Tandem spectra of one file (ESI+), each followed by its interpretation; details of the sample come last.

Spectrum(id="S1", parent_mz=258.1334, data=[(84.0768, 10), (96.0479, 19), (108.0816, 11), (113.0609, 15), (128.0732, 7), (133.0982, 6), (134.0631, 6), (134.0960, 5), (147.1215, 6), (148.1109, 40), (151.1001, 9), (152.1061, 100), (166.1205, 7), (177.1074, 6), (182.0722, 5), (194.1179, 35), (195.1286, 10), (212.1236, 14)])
Tentative composition C12H20NO5+. Retention 203 s.
Peak assignments: 194.1179: C11H16NO2+ loss of CH2O2 + H2O; 152.1061: C9H14NO+; 134.0960: C9H12N+; 108.0816: C7H10N+

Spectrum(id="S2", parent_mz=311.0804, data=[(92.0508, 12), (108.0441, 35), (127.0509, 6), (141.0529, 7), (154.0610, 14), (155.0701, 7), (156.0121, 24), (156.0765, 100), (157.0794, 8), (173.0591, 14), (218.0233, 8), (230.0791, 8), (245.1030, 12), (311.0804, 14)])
[M+H]+ of C12H14N4O4S, probably Sulfadimethoxine, COc1cc(NS(=O)(=O)c2ccc(N)cc2)nc(OC)n1. Class: Benzene and substituted derivatives. Retention 230 s.
Peak assignments: 311.0804: C12H15N4O4S+ (precursor); 245.1030: C12H13N4O2+ loss of H2O2S; 218.0233: C6H8N3O4S+ (*S(=O)(=O)Nc1cc(OC)nc(OC)n1); 156.0765: C6H10N3O2+ (*Nc1cc(OC)nc(OC)n1); 156.0121: C6H6NO2S+ (*S(=O)(=O)c1ccc(N)cc1); 155.0701: C8H11O3+; 154.0610: C6H8N3O2+ (*Nc1cc(OC)nc(OC)n1); 127.0509: C5H7N2O2+; 108.0441: C6H6NO+
Possible structures for C12H14N4O4S [M+H]+ (probability): 78% Sulfadimethoxine, COc1cc(NS(=O)(=O)c2ccc(N)cc2)nc(OC)n1; 9% sulphamoprine, COc1cc(OC)nc(NS(=O)(=O)c2ccc(N)cc2)n1; 5% Sulfadoxine, COc1ncnc(NS(=O)(=O)c2ccc(N)cc2)c1OC; 8% something else

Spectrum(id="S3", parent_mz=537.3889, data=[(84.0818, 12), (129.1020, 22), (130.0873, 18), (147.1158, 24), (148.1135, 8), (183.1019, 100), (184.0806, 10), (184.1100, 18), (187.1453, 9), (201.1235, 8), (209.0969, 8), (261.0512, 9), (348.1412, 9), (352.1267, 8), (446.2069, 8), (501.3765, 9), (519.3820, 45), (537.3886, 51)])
Likely formula C30H52N2O6 ([M+H]+, ion C30H53N2O6+). Class: Steroids and steroid derivatives. Retention 233 s.
Peak assignments: 537.3886: C30H53N2O6+ (precursor); 209.0969: C15H13O+; 201.1235: C9H17N2O3+; 183.1019: C10H15O3+; 129.1020: C6H13N2O+; 84.0818: C5H10N+
Possible structures for C30H52N2O6 [M+H]+ (probability): 12% CC(CCC(=O)NCCCCC(N)C(=O)O)C1CCC2C3C(O)C(O)C4CC(O)CCC4(C)C3CCC12C (in silico); 88% something else

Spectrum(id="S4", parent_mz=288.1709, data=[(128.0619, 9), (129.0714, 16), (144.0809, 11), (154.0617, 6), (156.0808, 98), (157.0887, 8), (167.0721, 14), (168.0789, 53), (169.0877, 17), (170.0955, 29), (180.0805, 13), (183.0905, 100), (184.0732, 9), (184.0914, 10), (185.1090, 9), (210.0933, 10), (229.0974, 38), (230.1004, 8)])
Tentative composition C16H22N3O2+. This scan alone may not settle the call. Retention 156 s.

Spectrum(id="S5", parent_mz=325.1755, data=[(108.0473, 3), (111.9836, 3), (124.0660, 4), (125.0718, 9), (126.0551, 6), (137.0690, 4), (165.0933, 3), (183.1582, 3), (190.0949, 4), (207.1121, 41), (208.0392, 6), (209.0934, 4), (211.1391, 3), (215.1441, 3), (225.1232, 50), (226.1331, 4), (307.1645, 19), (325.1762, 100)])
Tentative composition C16H25N2O5+. Retention 161 s.
Peak assignments: 325.1762: C16H25N2O5+ (precursor); 307.1645: C16H23N2O4+ loss of H2O; 225.1232: C11H17N2O3+; 215.1441: C15H19O+; 207.1121: C11H15N2O2+; 126.0551: C6H8NO2+; 125.0718: C6H9N2O+
Possible structures for C16H24N2O5 [M+H]+ (probability): 15% Z-DAP(BOC)-OL, CC(C)(C)OC(=O)NCC(CO)NC(=O)OCc1ccccc1; 8% CC(C)(C)OC(=O)NC(CO)CNC(=O)OCc1ccccc1; 77% something else

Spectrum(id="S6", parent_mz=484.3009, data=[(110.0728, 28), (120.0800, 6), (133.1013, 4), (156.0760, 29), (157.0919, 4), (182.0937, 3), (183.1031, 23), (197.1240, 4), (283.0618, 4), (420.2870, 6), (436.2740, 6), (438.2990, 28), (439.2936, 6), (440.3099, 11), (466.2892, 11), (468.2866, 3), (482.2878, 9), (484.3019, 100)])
Neutral losses: CH2O2 + H2O to 420.2870. By mass alone: 133.1013 C10H13+. Formula: undetermined. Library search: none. Retention 226 s.

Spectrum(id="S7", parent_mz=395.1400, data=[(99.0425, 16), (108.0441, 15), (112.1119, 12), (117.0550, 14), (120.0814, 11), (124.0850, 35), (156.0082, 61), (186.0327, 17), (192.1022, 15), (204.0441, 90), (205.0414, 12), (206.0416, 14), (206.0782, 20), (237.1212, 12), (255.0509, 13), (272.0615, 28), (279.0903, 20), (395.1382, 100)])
By mass alone: 120.0814 C8H10N+, 117.0550 C5H9O3+, 112.1119 C7H14N+. Formula: undetermined. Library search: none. Retention 159 s.

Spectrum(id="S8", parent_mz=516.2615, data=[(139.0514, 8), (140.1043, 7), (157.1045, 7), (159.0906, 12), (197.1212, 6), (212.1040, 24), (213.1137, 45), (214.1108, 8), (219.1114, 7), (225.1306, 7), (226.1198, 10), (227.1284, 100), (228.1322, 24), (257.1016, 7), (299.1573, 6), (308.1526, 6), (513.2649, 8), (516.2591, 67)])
Formula: undetermined. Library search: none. Retention 234 s.

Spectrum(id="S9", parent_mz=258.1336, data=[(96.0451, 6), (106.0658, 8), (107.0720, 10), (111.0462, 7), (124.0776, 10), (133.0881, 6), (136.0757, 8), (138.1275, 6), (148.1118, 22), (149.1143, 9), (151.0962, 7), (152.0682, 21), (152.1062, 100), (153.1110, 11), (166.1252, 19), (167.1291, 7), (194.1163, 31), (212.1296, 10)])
Tentative composition C12H20NO5+. This scan alone may not settle the call. Retention 193 s.
Peak assignments: 152.1062: C9H14NO+; 151.0962: C6H15O4+; 148.1118: C10H14N+; 138.1275: C9H16N+; 136.0757: C8H10NO+; 106.0658: C7H8N+; 96.0451: C5H6NO+

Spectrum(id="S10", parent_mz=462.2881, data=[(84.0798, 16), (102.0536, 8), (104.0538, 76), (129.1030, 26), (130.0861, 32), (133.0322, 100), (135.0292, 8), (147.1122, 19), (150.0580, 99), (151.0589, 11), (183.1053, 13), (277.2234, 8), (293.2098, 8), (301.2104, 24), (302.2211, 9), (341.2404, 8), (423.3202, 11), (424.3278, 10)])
Tentative composition C23H44NO6S+. This scan alone may not settle the call. Retention 231 s.
Peak assignments: 183.1053: C13H13N+•; 150.0580: C5H12NO2S+; 135.0292: C4H7O5+; 133.0322: C5H9O2S+; 130.0861: C6H12NO2+; 104.0538: C4H10NS+; 84.0798: C5H10N+

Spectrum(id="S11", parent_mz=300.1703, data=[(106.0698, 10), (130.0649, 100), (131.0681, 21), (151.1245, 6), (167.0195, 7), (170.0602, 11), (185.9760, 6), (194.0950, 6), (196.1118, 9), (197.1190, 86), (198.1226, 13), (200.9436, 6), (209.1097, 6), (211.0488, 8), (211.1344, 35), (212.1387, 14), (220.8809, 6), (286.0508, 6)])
Likely formula C17H21N3O2 ([M+H]+, ion C17H22N3O2+). Retention 223 s.

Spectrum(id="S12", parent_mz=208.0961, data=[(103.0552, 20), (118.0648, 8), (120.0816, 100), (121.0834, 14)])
Likely formula C11H13NO3 ([M+H]+, ion C11H14NO3+). This scan alone may not settle the call. Retention 169 s.
Peak assignments: 120.0816: C8H10N+ loss of C3H4O3; 118.0648: C8H8N+ loss of C3H6O3; 103.0552: C8H7+
Possible structures for C11H13NO3 [M+H]+ (probability): 16% N-acetylphenylalanine, CC(=O)NC(Cc1ccccc1)C(=O)O; 84% something else

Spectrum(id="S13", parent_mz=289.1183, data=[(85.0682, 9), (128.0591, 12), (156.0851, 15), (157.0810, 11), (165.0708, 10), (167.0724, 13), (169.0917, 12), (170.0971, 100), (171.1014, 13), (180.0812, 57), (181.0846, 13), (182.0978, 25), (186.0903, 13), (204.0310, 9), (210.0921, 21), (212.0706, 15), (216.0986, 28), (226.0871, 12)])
Likely formula C15H16N2O4 ([M+H]+, ion C15H17N2O4+). Retention 137 s.
Peak assignments: 226.0871: C14H12NO2+ loss of CH5NO2; 212.0706: C13H10NO2+ loss of C2H7NO2; 210.0921: C14H12NO+ loss of CH5NO3; 180.0812: C13H10N+; 170.0971: C12H12N+; 167.0724: C12H9N+•; 165.0708: C13H9+
Possible structures for C15H16N2O4 [M+H]+ (probability): 15% O=C(O)CCC1NC(C(=O)O)Cc2c1[nH]c1ccccc21; 3% O=C(O)CCC1(C(=O)O)NCCc2c1[nH]c1ccccc21; 3% Cc1cc(-n2cccc2C(=O)O)ccc1CC(N)C(=O)O; 79% something else

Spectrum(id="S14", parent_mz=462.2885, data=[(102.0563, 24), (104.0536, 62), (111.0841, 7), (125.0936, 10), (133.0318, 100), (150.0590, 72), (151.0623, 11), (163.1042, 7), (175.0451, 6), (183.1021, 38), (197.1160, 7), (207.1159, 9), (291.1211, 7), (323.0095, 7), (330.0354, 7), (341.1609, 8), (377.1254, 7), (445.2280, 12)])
Tentative composition C23H44NO6S+. This scan alone may not settle the call. Retention 225 s.
Peak assignments: 183.1021: C10H15O3+; 150.0590: C5H12NO2S+; 133.0318: C5H9O2S+; 104.0536: C4H10NS+

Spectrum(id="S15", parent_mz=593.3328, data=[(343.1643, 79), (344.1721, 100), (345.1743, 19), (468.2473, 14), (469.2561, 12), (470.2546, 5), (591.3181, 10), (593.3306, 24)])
Likely formula C33H44N4O6 ([M+H]+, ion C33H45N4O6+). Class: Tetrapyrroles and derivatives. Retention 249 s.
Peak assignments: 593.3306: C33H45N4O6+ (precursor); 470.2546: C27H36NO6+; 469.2561: C26H35N3O5+•; 344.1721: C19H24N2O4+•; 343.1643: C19H23N2O4+
Possible structures for C33H44N4O6 [M+H]+ (probability): 16% CCC1=C(C)C(Cc2[nH]c(C=C3N=C(CC4NC(=O)C(C)C4CC)C(C)=C3CCC(=O)O)c(CCC(=O)O)c2C)NC1=O (in silico); 84% something else

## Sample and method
Source: Mus musculus
Mass spectrometer: impact
Study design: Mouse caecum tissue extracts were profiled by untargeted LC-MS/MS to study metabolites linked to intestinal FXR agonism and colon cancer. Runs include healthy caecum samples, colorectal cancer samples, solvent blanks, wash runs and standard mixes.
Material: caecum tissue
Extract: methanol-water (1:1)
Method: C18 RP-UHPLC, Bruker Maxis Impact, positive ESI
Health: healthy
Study: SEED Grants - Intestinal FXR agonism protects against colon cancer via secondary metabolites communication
